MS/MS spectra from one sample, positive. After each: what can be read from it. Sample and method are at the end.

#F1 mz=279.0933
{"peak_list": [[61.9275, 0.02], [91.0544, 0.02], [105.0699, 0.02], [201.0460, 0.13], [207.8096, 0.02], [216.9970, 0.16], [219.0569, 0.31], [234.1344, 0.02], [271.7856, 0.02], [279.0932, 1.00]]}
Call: Tentative composition C18H16OP+. Observed at 11.9 min.

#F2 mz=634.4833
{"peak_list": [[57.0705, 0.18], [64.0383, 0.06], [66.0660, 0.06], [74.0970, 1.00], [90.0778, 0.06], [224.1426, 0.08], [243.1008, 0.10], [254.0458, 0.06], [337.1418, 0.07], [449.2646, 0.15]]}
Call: Unassigned. Observed at 11.5 min.

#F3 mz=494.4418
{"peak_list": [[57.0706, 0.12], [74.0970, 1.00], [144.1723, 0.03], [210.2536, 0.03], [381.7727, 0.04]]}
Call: Unknown. Observed at 11.1 min.

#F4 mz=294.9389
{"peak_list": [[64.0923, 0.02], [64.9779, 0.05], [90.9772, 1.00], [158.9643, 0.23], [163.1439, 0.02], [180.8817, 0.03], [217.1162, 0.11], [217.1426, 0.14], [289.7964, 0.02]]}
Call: Reads as inorganic or metal-containing ion. Observed at 12.4 min.

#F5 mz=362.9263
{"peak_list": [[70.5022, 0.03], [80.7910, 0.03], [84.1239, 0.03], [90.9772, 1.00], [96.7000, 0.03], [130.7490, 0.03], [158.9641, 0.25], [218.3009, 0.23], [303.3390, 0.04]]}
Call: Probably not a sample metabolite as such: salt cluster ion, C5H5O10Na6+. This scan alone may not settle the call. Observed at 12.1 min.

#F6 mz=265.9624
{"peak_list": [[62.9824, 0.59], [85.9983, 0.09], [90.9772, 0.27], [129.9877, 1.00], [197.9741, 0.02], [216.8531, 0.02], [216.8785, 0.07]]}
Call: Reads as inorganic or metal-containing ion. Observed at 12.5 min.

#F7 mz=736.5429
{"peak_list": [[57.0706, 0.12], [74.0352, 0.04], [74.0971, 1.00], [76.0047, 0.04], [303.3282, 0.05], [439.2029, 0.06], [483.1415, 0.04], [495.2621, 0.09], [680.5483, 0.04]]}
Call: No confident match or formula. Observed at 12.0 min.

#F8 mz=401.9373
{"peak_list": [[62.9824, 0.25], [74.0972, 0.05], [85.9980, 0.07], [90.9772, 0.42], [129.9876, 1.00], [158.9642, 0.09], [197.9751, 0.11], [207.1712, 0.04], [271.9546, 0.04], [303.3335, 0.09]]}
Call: Reads as inorganic or metal-containing ion. Observed at 12.3 min.

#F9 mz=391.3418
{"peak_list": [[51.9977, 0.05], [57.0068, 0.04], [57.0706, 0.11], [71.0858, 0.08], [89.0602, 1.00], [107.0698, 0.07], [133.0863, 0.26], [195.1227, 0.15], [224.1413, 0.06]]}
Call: [M+H]+ of C22H46O5; probably 2-[2-[2-(2-tetradecoxyethoxy)ethoxy]ethoxy]ethanol, CCCCCCCCCCCCCCOCCOCCOCCOCCO or a near isomer. Class: Organooxygen compounds. Observed at 10.9 min.
Chance of each structure for C22H46O5 [M+H]+: 2-[2-[2-(2-tetradecoxyethoxy)ethoxy]ethoxy]ethanol, CCCCCCCCCCCCCCOCCOCCOCCOCCO 0.70; none of these 0.30
Peaks: 57.0706 = C4H9+; 71.0858 = C5H11+; 107.0698 = C4H11O3+; 195.1227 = C8H19O5+

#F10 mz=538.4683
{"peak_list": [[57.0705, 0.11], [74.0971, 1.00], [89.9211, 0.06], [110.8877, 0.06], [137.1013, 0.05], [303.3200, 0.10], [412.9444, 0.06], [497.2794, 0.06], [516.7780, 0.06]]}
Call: Tentative composition C29H64NO7+. This scan alone may not settle the call. Observed at 11.2 min.
Peaks: 57.0705 = C4H9+

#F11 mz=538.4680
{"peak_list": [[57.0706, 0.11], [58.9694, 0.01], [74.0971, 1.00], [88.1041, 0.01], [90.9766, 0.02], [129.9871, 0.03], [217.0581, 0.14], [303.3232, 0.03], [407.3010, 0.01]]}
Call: No confident match or formula. Observed at 10.7 min.

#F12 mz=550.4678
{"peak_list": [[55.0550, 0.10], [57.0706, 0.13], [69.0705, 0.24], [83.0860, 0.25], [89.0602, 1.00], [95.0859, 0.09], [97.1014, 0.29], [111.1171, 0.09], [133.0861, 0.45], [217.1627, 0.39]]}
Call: [M+NH4]+ of C30H60O7; a weak lead is CCCCCCCCC=CCCCCCCCCOCCOCCOCCOCCOCCOCCO or something close to it. Class: Organooxygen compounds. Observed at 11.4 min.
Chance of each structure for C30H60O7 [M+NH4]+: CCCCCCCCC=CCCCCCCCCOCCOCCOCCOCCOCCOCCO 0.62; none of these 0.38
Peaks: 55.0550 = C4H7+; 57.0706 = C4H9+; 69.0705 = C5H9+; 83.0860 = C6H11+; 95.0859 = C7H11+; 97.1014 = C7H13+; 111.1171 = C8H15+

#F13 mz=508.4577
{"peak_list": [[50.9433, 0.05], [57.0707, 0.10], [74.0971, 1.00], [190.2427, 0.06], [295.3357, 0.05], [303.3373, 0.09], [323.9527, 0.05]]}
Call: Unassigned. Observed at 11.2 min.

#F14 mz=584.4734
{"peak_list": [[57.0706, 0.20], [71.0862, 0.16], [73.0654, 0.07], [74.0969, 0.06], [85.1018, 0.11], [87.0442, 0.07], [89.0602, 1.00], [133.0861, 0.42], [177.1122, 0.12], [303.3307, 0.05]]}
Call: [M+NH4]+ of C30H62O9; a weak lead is CCCCCCCCCCCCCCOCCOCCOCCOCCOCCOCCOCCOCCO or something close to it. Class: Organooxygen compounds. Observed at 10.9 min.
Chance of each structure for C30H62O9 [M+NH4]+: CCCCCCCCCCCCCCOCCOCCOCCOCCOCCOCCOCCOCCO 0.60; none of these 0.40
Peaks: 57.0706 = C4H9+; 71.0862 = C5H11+; 73.0654 = C4H9O+; 85.1018 = C6H13+; 87.0442 = C4H7O2+; 89.0602 = C4H9O2+; 133.0861 = C6H13O3+; 177.1122 = C8H17O4+

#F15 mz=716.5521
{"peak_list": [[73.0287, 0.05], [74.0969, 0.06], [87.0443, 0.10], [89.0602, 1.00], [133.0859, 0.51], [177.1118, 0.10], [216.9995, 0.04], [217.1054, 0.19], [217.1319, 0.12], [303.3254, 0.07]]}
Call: [M+NH4]+ of C36H74O12; a weak lead is CCCCCCCCCCCCCCOCCOCCOCCOCCOCCOCCOCCOCCOCCOCCOCCO or something close to it. Class: Organooxygen compounds. Observed at 10.8 min.
Chance of each structure for C36H74O12 [M+NH4]+: CCCCCCCCCCCCCCOCCOCCOCCOCCOCCOCCOCCOCCOCCOCCOCCO 0.58; none of these 0.42
Peaks: 73.0287 = C3H5O2+; 87.0443 = C4H7O2+; 89.0602 = C4H9O2+; 133.0859 = C6H13O3+; 177.1118 = C8H17O4+

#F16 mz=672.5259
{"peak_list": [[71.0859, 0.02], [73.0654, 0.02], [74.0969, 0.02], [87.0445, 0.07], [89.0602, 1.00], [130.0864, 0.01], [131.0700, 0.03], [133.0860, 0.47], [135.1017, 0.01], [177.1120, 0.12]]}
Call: [M+NH4]+ of C34H70O11; probably CCCCCCCCCCCCCCOCCOCCOCCOCCOCCOCCOCCOCCOCCOCCO or a near isomer. Class: Organooxygen compounds. Observed at 10.8 min.
Chance of each structure for C34H70O11 [M+NH4]+: CCCCCCCCCCCCCCOCCOCCOCCOCCOCCOCCOCCOCCOCCOCCO 0.74; none of these 0.26
Peaks: 87.0445 = C4H7O2+; 89.0602 = C4H9O2+; 133.0860 = C6H13O3+; 177.1120 = C8H17O4+

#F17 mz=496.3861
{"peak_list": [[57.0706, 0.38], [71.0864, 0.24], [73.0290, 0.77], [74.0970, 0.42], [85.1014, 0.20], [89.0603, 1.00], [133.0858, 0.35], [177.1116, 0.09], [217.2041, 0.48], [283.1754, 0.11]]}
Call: Tentative composition C25H54NO8+. This scan alone may not settle the call. Observed at 10.8 min.
Peaks: 57.0706 = C4H9+; 71.0864 = C5H11+; 73.0290 = C3H5O2+; 85.1014 = C6H13+; 89.0603 = C4H9O2+; 133.0858 = C6H13O3+; 283.1754 = C12H27O7+

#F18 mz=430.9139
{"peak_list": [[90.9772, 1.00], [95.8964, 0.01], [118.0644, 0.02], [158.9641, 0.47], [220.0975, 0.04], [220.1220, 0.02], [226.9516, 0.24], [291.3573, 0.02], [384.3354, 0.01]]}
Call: Probably not a sample metabolite as such: salt cluster ion, C6H6O12Na7+. Observed at 12.4 min.

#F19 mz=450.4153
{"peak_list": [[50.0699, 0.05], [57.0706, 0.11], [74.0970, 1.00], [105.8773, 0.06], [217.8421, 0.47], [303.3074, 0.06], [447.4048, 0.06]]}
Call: No confident match or formula. Observed at 11.9 min.

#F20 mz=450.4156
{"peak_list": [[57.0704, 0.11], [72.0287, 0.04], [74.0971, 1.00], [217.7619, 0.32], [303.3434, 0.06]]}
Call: Unknown. Observed at 11.2 min.

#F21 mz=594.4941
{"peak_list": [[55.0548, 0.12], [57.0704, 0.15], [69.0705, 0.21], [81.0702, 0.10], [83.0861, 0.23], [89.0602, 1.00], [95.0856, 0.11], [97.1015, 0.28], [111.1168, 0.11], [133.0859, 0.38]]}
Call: [M+NH4]+ of C32H64O8; a weak lead is CCCCCCCCC=CCCCCCCCCOCCOCCOCCOCCOCCOCCOCCO or something close to it. Class: Organooxygen compounds. Observed at 11.4 min.
Chance of each structure for C32H64O8 [M+NH4]+: CCCCCCCCC=CCCCCCCCCOCCOCCOCCOCCOCCOCCOCCO 0.61; none of these 0.39
Peaks: 55.0548 = C4H7+; 57.0704 = C4H9+; 69.0705 = C5H9+; 81.0702 = C6H9+; 83.0861 = C6H11+; 95.0856 = C7H11+; 97.1015 = C7H13+; 111.1168 = C8H15+

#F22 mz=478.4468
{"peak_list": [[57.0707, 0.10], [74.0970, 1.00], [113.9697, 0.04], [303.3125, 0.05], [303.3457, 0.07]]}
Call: Not annotated. Observed at 11.1 min.

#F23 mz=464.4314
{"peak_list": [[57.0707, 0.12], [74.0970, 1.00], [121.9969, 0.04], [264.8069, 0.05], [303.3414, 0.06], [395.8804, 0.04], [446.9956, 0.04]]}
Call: No confident match or formula. Observed at 11.2 min.

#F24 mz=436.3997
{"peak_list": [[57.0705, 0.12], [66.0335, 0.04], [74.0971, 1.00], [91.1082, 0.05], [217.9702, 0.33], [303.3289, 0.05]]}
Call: The ion is C24H54NO5+. Class: Organooxygen compounds. This scan alone may not settle the call. Observed at 11.0 min.
Peaks: 57.0705 = C4H9+

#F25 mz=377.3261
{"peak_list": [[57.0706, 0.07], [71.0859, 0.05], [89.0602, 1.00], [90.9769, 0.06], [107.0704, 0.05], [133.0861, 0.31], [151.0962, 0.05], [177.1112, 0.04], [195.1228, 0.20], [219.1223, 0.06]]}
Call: [M+H]+ of C21H44O5; a weak lead is 2-[2-[2-(2-tridecoxyethoxy)ethoxy]ethoxy]ethanol, CCCCCCCCCCCCCOCCOCCOCCOCCO or something close to it. Class: Organooxygen compounds. Observed at 10.7 min.
Chance of each structure for C21H44O5 [M+H]+: 2-[2-[2-(2-tridecoxyethoxy)ethoxy]ethoxy]ethanol, CCCCCCCCCCCCCOCCOCCOCCOCCO 0.57; none of these 0.43
Peaks: 57.0706 = C4H9+; 71.0859 = C5H11+; 107.0704 = C4H11O3+; 151.0962 = C6H15O4+; 195.1228 = C8H19O5+

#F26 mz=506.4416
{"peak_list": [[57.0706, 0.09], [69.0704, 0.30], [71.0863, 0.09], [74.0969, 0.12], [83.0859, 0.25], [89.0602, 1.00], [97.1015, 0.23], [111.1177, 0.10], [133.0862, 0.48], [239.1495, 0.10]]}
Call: [M+NH4]+ of C28H56O6; a weak lead is CCCCCCCCC=CCCCCCCCCOCCOCCOCCOCCOCCO or something close to it. Class: Organooxygen compounds. Observed at 11.4 min.
Chance of each structure for C28H56O6 [M+NH4]+: CCCCCCCCC=CCCCCCCCCOCCOCCOCCOCCOCCO 0.60; none of these 0.40
Peaks: 57.0706 = C4H9+; 69.0704 = C5H9+; 71.0863 = C5H11+; 83.0859 = C6H11+; 97.1015 = C7H13+; 111.1177 = C8H15+; 239.1495 = C10H23O6+

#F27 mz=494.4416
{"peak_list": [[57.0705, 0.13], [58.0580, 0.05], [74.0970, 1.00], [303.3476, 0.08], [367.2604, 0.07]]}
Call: Unknown. Observed at 11.8 min.

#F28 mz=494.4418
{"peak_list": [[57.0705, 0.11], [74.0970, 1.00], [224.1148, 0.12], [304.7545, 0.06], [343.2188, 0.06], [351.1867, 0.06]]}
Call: No confident match or formula. Observed at 12.2 min.

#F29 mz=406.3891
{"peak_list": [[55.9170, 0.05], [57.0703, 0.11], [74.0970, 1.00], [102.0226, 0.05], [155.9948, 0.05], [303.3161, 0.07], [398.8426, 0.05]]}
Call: Not annotated. Observed at 11.0 min.

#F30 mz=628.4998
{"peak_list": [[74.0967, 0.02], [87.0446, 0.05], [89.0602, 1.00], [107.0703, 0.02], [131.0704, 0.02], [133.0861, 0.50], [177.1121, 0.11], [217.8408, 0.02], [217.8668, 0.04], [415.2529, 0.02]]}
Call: [M+NH4]+ of C32H66O10; a weak lead is CCCCCCCCCCCCCCOCCOCCOCCOCCOCCOCCOCCOCCOCCO or something close to it. Class: Organooxygen compounds. Observed at 10.8 min.
Chance of each structure for C32H66O10 [M+NH4]+: CCCCCCCCCCCCCCOCCOCCOCCOCCOCCOCCOCCOCCOCCO 0.65; none of these 0.35
Peaks: 87.0446 = C4H7O2+; 89.0602 = C4H9O2+; 133.0861 = C6H13O3+; 177.1121 = C8H17O4+

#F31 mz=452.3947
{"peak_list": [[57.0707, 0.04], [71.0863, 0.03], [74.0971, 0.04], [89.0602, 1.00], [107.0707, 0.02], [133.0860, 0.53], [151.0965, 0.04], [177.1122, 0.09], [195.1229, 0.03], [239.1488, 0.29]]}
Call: [M+NH4]+ of C24H50O6; probably CCCCCCCCCCCCCCOCCOCCOCCOCCOCCO or a near isomer. Class: Organooxygen compounds. Observed at 10.8 min.
Chance of each structure for C24H50O6 [M+NH4]+: CCCCCCCCCCCCCCOCCOCCOCCOCCOCCO 0.75; none of these 0.25
Peaks: 151.0965 = C6H15O4+; 239.1488 = C10H23O6+

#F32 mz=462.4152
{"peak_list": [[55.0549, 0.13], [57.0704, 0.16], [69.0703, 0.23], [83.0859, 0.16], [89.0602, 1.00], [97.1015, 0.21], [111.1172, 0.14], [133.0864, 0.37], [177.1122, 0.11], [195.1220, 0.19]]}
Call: [M+NH4]+ of C26H52O5; a weak lead is 2-[2-[2-(2-octadec-9-enoxyethoxy)ethoxy]ethoxy]ethanol, CCCCCCCCC=CCCCCCCCCOCCOCCOCCOCCO or something close to it. Class: Organooxygen compounds. Observed at 11.4 min.
Chance of each structure for C26H52O5 [M+NH4]+: 2-[2-[2-(2-octadec-9-enoxyethoxy)ethoxy]ethoxy]ethanol, CCCCCCCCC=CCCCCCCCCOCCOCCOCCOCCO 0.61; none of these 0.39
Peaks: 55.0549 = C4H7+; 57.0704 = C4H9+; 69.0703 = C5H9+; 83.0859 = C6H11+; 97.1015 = C7H13+; 111.1172 = C8H15+

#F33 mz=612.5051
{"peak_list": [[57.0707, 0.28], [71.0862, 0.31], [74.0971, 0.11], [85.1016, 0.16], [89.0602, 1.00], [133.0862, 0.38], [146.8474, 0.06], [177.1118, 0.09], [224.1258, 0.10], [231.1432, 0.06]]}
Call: [M+NH4]+ of C32H66O9; a weak lead is CCCCCCCCCCCCCCCCOCCOCCOCCOCCOCCOCCOCCOCCO or something close to it. Class: Organooxygen compounds. Observed at 11.3 min.
Chance of each structure for C32H66O9 [M+NH4]+: CCCCCCCCCCCCCCCCOCCOCCOCCOCCOCCOCCOCCOCCO 0.55; none of these 0.45
Peaks: 57.0707 = C4H9+; 71.0862 = C5H11+; 85.1016 = C6H13+

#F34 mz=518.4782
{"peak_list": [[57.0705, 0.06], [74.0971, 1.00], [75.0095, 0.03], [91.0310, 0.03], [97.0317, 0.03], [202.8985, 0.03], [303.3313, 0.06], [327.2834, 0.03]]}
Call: Formula candidates: C30H64NO5+, score 0.61. Observed at 11.5 min.

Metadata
Mass spectrometer: Q Exactive
Preparation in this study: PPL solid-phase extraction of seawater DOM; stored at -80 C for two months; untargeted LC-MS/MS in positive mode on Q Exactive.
Run type: pooled QC
Method: LC-MS/MS positive mode, Q Exactive
Dataset: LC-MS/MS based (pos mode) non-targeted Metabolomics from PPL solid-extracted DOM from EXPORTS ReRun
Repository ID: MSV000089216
